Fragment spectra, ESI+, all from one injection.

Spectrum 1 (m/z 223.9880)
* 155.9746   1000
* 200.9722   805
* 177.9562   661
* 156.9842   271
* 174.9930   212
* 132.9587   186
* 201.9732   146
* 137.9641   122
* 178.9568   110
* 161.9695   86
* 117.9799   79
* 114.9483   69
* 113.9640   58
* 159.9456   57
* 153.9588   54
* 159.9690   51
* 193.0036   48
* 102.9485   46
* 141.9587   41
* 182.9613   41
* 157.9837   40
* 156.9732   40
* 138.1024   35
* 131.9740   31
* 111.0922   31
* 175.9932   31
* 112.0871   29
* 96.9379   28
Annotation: Likely inorganic or metal-containing ion. (p = 0.80). RT 542 s.

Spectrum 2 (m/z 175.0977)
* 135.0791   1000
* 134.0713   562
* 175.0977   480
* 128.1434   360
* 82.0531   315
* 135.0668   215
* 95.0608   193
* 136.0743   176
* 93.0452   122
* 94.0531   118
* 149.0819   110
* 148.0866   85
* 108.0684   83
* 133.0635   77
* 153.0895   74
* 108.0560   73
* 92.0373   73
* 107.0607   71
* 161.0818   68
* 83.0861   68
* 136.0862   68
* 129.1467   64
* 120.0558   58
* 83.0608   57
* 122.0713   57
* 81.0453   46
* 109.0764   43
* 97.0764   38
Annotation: Composition C9H11N4+; not identified further. A better scan would help confirm this. (p = 0.94). RT 564 s.
Assigned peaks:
175.0977 C9H11N4+ (precursor)
161.0818 C8H9N4+ loss of CH2
149.0819 C7H9N4+ loss of C2H2
148.0866 C8H10N3+ loss of HCN
136.0862 C7H10N3+ loss of C2HN
135.0668 C6H7N4+ loss of C3H4
134.0713 C7H8N3+ loss of C2H3N
122.0713 C6H8N3+ loss of C3H3N
120.0558 C6H6N3+ loss of C3H5N
109.0764 C6H9N2+ loss of C3H2N2
108.0560 C5H6N3+ loss of C4H5N
107.0607 C6H7N2+ loss of C3H4N2
95.0608 C5H7N2+ loss of C4H4N2
93.0452 C5H5N2+ loss of C4H6N2
83.0608 C4H7N2+ loss of C5H4N2
81.0453 C4H5N2+ loss of C5H6N2

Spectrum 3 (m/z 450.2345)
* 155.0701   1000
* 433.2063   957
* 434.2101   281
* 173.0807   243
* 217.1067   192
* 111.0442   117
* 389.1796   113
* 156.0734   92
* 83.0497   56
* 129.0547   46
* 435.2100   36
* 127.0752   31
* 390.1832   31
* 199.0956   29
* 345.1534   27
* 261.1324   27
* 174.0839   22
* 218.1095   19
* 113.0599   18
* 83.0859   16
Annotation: Likely 1,4,7,14,17,20-hexaoxacyclohexacosane-8,13,21,26-tetrone, O=C1CCCCC(=O)OCCOCCOC(=O)CCCCC(=O)OCCOCCO1 (C20H32O10, [M+NH4]+). (p = 0.74). RT 545 s.
Assigned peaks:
433.2063 C20H33O10+ loss of NH3
389.1796 C18H29O9+ loss of C2H7NO
217.1067 C10H17O5+
173.0807 C8H13O4+
155.0701 C8H11O3+
129.0547 C6H9O3+
111.0442 C6H7O2+
83.0497 C5H7O+
Candidates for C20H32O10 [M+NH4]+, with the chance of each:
1,4,7,14,17,20-hexaoxacyclohexacosane-8,13,21,26-tetrone, O=C1CCCCC(=O)OCCOCCOC(=O)CCCCC(=O)OCCOCCO1, p=0.74
not listed, p=0.26

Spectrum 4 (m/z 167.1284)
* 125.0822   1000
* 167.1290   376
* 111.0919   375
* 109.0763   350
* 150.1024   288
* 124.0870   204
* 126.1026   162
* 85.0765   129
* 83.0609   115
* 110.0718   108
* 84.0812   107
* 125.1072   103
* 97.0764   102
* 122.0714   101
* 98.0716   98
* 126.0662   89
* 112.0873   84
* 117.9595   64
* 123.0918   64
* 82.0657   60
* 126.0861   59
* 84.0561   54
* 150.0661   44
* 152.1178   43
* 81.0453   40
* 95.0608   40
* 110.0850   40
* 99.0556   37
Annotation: C8H15N4+; most likely C8H14N4 as [M+H]+. No structure assigned. (p = 0.87). RT 552 s.
Assigned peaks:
167.1290 C8H15N4+ (precursor)
150.1024 C8H12N3+ loss of NH3
126.1026 C6H12N3+ loss of C2H3N
125.1072 C7H13N2+ loss of CH2N2
125.0822 C5H9N4+ loss of C3H6
124.0870 C6H10N3+ loss of C2H5N
123.0918 C7H11N2+ loss of CH4N2
122.0714 C6H8N3+ loss of C2H7N
112.0873 C5H10N3+ loss of C3H5N
111.0919 C6H11N2+ loss of C2H4N2
110.0718 C5H8N3+ loss of C3H7N
109.0763 C6H9N2+ loss of C2H6N2
98.0716 C4H8N3+ loss of C4H7N
97.0764 C5H9N2+ loss of C3H6N2
95.0608 C5H7N2+ loss of C3H8N2
85.0765 C4H9N2+ loss of C4H6N2
84.0812 C5H10N+ loss of C3H5N3
84.0561 C3H6N3+ loss of C5H9N
83.0609 C4H7N2+ loss of C4H8N2
82.0657 C5H8N+ loss of C3H7N3
81.0453 C4H5N2+ loss of C4H10N2

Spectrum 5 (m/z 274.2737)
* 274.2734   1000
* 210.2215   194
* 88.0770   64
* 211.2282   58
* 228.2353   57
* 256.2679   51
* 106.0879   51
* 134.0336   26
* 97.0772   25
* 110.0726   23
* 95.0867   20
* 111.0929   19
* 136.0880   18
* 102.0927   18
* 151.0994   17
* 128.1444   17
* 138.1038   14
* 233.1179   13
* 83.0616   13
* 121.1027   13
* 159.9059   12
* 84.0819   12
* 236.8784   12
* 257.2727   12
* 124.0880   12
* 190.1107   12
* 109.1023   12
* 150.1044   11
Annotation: Tentative composition C16H36NO2+. A better scan would help confirm this. (p = 0.82). RT 541 s.
Assigned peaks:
274.2734 C16H36NO2+ (precursor)
228.2353 C14H30NO+ loss of C2H6O
210.2215 C14H28N+ loss of C2H8O2
128.1444 C8H18N+
121.1027 C9H13+
109.1023 C8H13+
106.0879 C4H12NO2+
102.0927 C5H12NO+
95.0867 C7H11+
88.0770 C4H10NO+
84.0819 C5H10N+
Candidates, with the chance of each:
Palmitic acid, CCCCCCCCCCCCCCCC(=O)O as [M+NH4]+, p=0.19
Lauryldiethanolamine, CCCCCCCCCCCCN(CCO)CCO as [M+H]+, p=0.07
not listed, p=0.74

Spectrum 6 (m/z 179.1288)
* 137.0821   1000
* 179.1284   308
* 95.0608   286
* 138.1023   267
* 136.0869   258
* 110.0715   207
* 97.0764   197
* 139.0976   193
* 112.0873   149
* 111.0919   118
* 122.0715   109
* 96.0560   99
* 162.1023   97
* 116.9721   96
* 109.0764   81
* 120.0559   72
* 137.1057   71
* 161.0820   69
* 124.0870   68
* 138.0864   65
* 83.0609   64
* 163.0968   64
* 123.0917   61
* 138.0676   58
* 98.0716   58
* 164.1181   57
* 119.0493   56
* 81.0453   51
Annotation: Composition C9H15N4+; not identified further. A better scan would help confirm this. (p = 0.95). RT 568 s.
Assigned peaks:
179.1284 C9H15N4+ (precursor)
163.0968 C8H11N4+ loss of CH4
162.1023 C9H12N3+ loss of NH3
139.0976 C6H11N4+ loss of C3H4
138.1023 C7H12N3+ loss of C2H3N
137.0821 C6H9N4+ loss of C3H6
136.0869 C7H10N3+ loss of C2H5N
124.0870 C6H10N3+ loss of C3H5N
123.0917 C7H11N2+ loss of C2H4N2
122.0715 C6H8N3+ loss of C3H7N
120.0559 C6H6N3+ loss of C3H9N
112.0873 C5H10N3+ loss of C4H5N
111.0919 C6H11N2+ loss of C3H4N2
110.0715 C5H8N3+ loss of C4H7N
109.0764 C6H9N2+ loss of C3H6N2
98.0716 C4H8N3+ loss of C5H7N
97.0764 C5H9N2+ loss of C4H6N2
96.0560 C4H6N3+ loss of C5H9N
95.0608 C5H7N2+ loss of C4H8N2
83.0609 C4H7N2+ loss of C5H8N2
81.0453 C4H5N2+ loss of C5H10N2

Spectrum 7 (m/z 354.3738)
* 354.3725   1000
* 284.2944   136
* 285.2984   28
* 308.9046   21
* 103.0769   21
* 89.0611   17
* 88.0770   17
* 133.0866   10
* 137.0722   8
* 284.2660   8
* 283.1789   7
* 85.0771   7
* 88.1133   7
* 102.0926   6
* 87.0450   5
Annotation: C23H48NO+; most likely C23H47NO as [M+H]+. No structure assigned. (p = 0.99). RT 569 s.
Assigned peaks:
354.3725 C23H48NO+ (precursor)
284.2944 C18H38NO+ loss of C5H10
102.0926 C5H12NO+
88.1133 C5H14N+
88.0770 C4H10NO+
Candidates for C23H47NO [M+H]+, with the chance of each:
amylamine-C18:0, CCCCCCCCCCCCCCCCCC(=O)NCCCCC, p=0.11
N-(3-methylbutyl)octadecanamide, CCCCCCCCCCCCCCCCCC(=O)NCCC(C)C, p=0.09
CCCCCCCCCCCCCCCCCC(=O)NCC(C)CC (in silico), p=0.07
not listed, p=0.73

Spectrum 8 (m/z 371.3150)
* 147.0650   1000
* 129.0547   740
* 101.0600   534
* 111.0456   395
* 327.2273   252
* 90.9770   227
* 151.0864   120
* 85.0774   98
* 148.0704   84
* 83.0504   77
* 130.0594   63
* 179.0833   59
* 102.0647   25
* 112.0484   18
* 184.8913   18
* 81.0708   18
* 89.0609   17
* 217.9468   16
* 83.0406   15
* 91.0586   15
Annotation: Tentatively Di(2-ethylhexyl) adipate, CCCCC(CC)COC(=O)CCCCC(=O)OCC(CC)CCCC (C22H42O4, [M+H]+). Likely class: Fatty Acyls. (p = 0.69). RT 547 s.
Assigned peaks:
147.0650 C6H11O4+
129.0547 C6H9O3+
111.0456 C6H7O2+
101.0600 C5H9O2+
83.0504 C5H7O+
Candidates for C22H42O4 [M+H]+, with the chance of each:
Di(2-ethylhexyl) adipate, CCCCC(CC)COC(=O)CCCCC(=O)OCC(CC)CCCC, p=0.69
bis(2,2,4-trimethylpentyl) hexanedioate, CC(C)CC(C)(C)COC(=O)CCCCC(=O)OCC(C)(C)CC(C)C, p=0.05
Dioctyl adipate, CCCCCCCCOC(=O)CCCCC(=O)OCCCCCCCC, p=0.04
not listed, p=0.22

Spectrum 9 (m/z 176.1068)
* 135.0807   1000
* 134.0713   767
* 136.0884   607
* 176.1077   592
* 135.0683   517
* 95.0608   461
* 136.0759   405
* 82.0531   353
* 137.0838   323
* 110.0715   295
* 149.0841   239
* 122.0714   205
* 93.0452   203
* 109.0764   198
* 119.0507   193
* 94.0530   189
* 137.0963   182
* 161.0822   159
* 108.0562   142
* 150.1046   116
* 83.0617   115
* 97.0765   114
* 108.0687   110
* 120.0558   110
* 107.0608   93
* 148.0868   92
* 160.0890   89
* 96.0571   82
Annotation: Tentative composition C11H14NO+. A better scan would help confirm this. (p = 0.87). RT 557 s.
Assigned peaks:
176.1077 C11H14NO+ (precursor)
137.0963 C9H13O+ loss of C2HN
136.0759 C8H10NO+ loss of C3H4
135.0807 C9H11O+ loss of C2H3N
119.0507 C8H7O+ loss of C3H7N

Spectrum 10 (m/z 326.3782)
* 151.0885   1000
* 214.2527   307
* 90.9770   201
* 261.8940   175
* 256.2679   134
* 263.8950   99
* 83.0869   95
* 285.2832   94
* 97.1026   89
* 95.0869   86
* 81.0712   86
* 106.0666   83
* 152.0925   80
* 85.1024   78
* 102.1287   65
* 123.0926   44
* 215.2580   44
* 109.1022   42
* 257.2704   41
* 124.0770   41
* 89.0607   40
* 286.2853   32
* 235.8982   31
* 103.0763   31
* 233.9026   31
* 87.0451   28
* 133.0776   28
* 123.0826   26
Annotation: Tentative composition C22H48N+. This spectrum alone may not be enough to confirm it. RT 539 s.

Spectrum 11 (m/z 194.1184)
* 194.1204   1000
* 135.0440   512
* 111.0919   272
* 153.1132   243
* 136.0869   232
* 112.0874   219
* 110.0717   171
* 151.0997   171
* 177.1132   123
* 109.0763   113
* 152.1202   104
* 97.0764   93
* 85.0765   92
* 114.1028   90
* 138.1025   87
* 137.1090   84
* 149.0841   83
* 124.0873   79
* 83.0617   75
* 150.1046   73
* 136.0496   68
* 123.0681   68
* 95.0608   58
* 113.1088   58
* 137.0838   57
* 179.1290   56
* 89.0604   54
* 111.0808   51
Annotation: Tentative composition C11H16NO2+. (p = 0.64). RT 541 s.
Assigned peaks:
194.1204 C11H16NO2+ (precursor)
135.0440 C8H7O2+ loss of C3H9N
111.0808 C7H11O+ loss of C4H5NO

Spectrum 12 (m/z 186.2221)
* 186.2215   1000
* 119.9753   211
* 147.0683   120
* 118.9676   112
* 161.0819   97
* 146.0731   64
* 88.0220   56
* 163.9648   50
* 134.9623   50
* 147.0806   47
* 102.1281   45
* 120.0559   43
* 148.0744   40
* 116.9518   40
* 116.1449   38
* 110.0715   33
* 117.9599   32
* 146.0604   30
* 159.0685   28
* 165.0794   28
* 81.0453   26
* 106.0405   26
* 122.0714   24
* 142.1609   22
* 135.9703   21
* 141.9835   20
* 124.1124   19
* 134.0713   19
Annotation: Tentative composition C12H28N+. Possibly formed in the source. RT 565 s.

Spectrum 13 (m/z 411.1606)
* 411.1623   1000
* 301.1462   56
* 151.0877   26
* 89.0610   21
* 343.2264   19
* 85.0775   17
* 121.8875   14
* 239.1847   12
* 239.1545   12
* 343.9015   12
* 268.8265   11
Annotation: Tentative composition C18H28NaO9+. This ion alone may not settle the call. RT 567 s.

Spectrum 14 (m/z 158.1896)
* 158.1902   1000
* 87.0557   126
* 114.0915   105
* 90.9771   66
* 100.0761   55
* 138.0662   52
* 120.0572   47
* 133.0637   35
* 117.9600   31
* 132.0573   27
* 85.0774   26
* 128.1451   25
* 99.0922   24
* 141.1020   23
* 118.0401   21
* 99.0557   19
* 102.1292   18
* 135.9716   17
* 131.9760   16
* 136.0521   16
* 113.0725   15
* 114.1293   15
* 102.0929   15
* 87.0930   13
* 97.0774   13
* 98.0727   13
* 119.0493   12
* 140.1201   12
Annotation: Unknown. RT 550 s.

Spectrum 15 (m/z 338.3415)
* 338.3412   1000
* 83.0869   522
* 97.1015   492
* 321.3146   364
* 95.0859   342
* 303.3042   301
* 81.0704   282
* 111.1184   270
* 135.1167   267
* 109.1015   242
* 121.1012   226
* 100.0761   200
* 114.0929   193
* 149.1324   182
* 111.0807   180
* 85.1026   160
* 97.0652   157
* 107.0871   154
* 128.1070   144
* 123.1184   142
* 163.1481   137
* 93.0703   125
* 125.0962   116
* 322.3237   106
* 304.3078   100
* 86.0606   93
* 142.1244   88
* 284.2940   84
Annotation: C22H44NO+; most likely C22H43NO as [M+H]+. No structure assigned. Likely class: Fatty Acyls. (p = 0.98). RT 555 s.
Assigned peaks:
338.3412 C22H44NO+ (precursor)
321.3146 C22H41O+ loss of NH3
303.3042 C22H39+ loss of H2O + NH3
284.2940 C18H38NO+ loss of C4H6
163.1481 C12H19+
149.1324 C11H17+
142.1244 C8H16NO+
135.1167 C10H15+
128.1070 C7H14NO+
125.0962 C8H13O+
123.1184 C9H15+
121.1012 C9H13+
114.0929 C6H12NO+
111.1184 C8H15+
111.0807 C7H11O+
109.1015 C8H13+
107.0871 C8H11+
100.0761 C5H10NO+
97.1015 C7H13+
97.0652 C6H9O+
95.0859 C7H11+
93.0703 C7H9+
86.0606 C4H8NO+
85.1026 C6H13+
83.0869 C6H11+
81.0704 C6H9+

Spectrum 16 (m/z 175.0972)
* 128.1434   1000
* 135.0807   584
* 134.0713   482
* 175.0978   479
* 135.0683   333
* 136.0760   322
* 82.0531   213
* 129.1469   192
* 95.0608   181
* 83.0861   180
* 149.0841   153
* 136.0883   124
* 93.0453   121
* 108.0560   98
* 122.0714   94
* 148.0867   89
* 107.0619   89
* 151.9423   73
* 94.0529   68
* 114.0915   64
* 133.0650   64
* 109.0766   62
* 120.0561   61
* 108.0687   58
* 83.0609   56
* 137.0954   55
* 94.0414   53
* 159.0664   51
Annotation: Low-mass fragments fit 83.0861 C6H11+. RT 542 s.

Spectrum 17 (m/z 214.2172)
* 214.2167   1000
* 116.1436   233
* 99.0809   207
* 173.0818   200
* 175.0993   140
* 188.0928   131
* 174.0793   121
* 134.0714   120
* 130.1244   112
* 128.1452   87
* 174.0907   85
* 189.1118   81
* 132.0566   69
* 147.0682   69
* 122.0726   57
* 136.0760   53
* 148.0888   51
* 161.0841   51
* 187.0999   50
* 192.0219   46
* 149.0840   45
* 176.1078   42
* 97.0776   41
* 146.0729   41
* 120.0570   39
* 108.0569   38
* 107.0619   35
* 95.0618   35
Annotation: C13H28NO+; most likely C13H27NO as [M+H]+. No structure assigned. RT 555 s.

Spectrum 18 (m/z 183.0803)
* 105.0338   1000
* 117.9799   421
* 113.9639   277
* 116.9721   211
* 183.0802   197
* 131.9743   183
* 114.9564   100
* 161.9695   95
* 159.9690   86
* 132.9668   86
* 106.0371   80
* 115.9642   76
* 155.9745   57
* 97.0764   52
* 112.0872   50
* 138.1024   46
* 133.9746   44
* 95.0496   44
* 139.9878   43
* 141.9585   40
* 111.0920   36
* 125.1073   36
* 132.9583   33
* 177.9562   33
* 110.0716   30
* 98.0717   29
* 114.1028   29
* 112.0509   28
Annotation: Likely Benzophenone, O=C(c1ccccc1)c1ccccc1 (C13H10O, [M+H]+). RT 561 s.

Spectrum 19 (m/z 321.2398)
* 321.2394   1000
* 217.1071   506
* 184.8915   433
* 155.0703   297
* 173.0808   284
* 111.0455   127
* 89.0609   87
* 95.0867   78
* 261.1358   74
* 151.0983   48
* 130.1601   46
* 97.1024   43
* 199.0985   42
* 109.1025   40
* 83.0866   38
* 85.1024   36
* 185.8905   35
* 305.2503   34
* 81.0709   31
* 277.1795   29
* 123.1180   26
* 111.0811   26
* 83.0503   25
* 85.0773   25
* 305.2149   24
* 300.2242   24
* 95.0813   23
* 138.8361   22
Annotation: Tentative composition C18H34NaO3+. A better scan would help confirm this. RT 543 s.

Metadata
Organism: Homo sapiens
Acquired on: Q Exactive
Study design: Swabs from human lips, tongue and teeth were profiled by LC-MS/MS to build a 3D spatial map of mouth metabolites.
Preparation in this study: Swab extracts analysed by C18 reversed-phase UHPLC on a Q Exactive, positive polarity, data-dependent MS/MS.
Material: mouth swab
Method: C18 RP-UHPLC, Q Exactive, positive mode
Study: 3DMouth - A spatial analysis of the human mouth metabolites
